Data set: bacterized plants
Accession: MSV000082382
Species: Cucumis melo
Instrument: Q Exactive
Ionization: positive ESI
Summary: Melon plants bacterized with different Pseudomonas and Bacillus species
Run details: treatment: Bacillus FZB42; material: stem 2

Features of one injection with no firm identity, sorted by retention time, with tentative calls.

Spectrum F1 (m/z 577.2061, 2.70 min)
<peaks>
pico 145.029 intens. 6.9 = C9H5O2+
pico 146.033 intens. 5.5
pico 177.055 intens. 59.8 = C10H9O3+
pico 178.058 intens. 35.4
pico 202.060 intens. 5.9
pico 245.078 intens. 4.2 = C12H14NaO4+
pico 275.090 intens. 7.2 = C13H16NaO5+
pico 294.086 intens. 7.2
pico 325.105 intens. 100.0 = C17H18NaO5+
pico 495.143 intens. 3.8
pico 577.205 intens. 29.6 = C30H34NaO10+ precursor
</peaks>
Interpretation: Likely formula C30H34O10 ([M+Na]+, ion C30H34NaO10+). (p = 0.86).
Chance of each structure for C30H34O10 [M+Na]+: 11% COC1=CC2(C=CC1=O)C(CO)C(c1ccc(O)c(OC)c1)OC2C(CO)Oc1ccc(C=CCO)cc1OC; 89% something else

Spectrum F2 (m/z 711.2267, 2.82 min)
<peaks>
pico 137.060 intens. 5.7 = C8H9O2+
pico 142.817 intens. 3.1
pico 149.872 intens. 2.8
pico 165.877 intens. 3.1
pico 175.076 intens. 3.4
pico 190.023 intens. 6.5
pico 202.060 intens. 6.9
pico 246.167 intens. 3.1
pico 279.300 intens. 3.8
pico 353.085 intens. 100.0 = C14H18NaO9+
pico 381.134 intens. 12.2 = C22H21O6+
pico 441.448 intens. 3.8
pico 533.467 intens. 3.1
pico 658.131 intens. 3.7
pico 707.915 intens. 3.9
pico 711.226 intens. 76.6 = C34H40NaO15+ precursor
</peaks>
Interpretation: Likely formula C34H40O15 ([M+Na]+, ion C34H40NaO15+). Another ion of the same compound would help confirm this. (p = 0.75)

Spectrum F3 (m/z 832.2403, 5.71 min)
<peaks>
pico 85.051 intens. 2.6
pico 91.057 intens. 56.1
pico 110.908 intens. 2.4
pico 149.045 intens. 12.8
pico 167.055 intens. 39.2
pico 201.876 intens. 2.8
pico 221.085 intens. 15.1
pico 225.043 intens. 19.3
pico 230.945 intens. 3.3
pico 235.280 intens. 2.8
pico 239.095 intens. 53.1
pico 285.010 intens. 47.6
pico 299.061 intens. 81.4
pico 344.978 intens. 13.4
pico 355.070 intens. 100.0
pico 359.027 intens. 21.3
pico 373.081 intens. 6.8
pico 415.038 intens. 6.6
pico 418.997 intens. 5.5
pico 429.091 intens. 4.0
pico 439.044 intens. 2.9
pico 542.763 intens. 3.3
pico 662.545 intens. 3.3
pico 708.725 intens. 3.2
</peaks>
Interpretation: Reads as siloxane background ion. (p = 0.95)

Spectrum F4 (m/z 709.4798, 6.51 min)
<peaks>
pico 79.054 intens. 4.7 = C6H7+
pico 81.070 intens. 30.0 = C6H9+
pico 83.050 intens. 4.1 = C5H7O+
pico 93.070 intens. 9.2 = C7H9+
pico 95.086 intens. 35.1 = C7H11+
pico 107.085 intens. 7.2 = C8H11+
pico 113.000 intens. 4.5
pico 121.101 intens. 6.9 = C9H13+
pico 123.116 intens. 7.1 = C9H15+
pico 133.100 intens. 5.9 = C10H13+
pico 134.982 intens. 54.8 = CH5NaO4P+
pico 135.116 intens. 6.5 = C10H15+
pico 169.026 intens. 6.2
pico 178.082 intens. 4.6
pico 452.506 intens. 5.1
pico 468.359 intens. 4.8
pico 484.674 intens. 4.7
pico 575.502 intens. 9.3 = C35H68NaO4+
pico 597.486 intens. 100.0
pico 607.951 intens. 4.5
pico 648.489 intens. 5.4
pico 709.476 intens. 26.3 = C38H71NaO8P+ precursor
</peaks>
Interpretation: Likely formula C38H71O8P ([M+Na]+, ion C38H71NaO8P+). Class: Glycerophospholipids. (p = 0.95).
Chance of each structure for C38H71O8P [M+Na]+: 30% CCCCCC=CCC=CCCCCCCCC(=O)OC(COC(=O)CCCCCCCCCCCCCCC)COP(=O)(O)OC; 5% CCCCCC=CCC=CCCCCCCCC(=O)OCC(COP(=O)(O)OC)OC(=O)CCCCCCCCCCCCCCC (in silico); 4% CCCCCCC=CCC=CCCCCCCCC(=O)OC(COC(=O)CCCCCCCCCCCCCC)COP(=O)(O)OC; 3% CCCCCC=CCC=CCCCCCCCCCC(=O)OC(COC(=O)CCCCCCCCCCCCC)COP(=O)(O)OC; 58% something else

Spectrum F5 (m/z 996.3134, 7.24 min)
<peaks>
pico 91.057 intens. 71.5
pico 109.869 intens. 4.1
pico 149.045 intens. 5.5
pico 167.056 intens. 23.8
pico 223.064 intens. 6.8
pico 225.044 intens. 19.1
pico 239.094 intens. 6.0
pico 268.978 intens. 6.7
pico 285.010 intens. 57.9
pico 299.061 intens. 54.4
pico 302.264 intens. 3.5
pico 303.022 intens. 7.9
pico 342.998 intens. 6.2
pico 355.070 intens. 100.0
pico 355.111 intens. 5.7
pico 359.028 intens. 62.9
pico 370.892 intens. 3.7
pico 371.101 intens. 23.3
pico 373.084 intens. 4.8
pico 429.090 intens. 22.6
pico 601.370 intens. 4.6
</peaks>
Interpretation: Reads as siloxane background ion. (p = 0.95)
